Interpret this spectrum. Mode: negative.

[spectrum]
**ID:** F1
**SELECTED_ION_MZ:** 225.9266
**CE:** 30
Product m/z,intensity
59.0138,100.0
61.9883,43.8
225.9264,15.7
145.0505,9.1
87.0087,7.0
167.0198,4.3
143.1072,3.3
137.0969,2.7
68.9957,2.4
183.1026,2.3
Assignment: Formula: undetermined. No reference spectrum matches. It comes off at 776 s.

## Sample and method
Organism: Homo sapiens
MS platform: Thermo Q Exactive Orbitrap
Treatment: placebo
Material: blood serum
Clinical group: treatment-resistant depression
Sample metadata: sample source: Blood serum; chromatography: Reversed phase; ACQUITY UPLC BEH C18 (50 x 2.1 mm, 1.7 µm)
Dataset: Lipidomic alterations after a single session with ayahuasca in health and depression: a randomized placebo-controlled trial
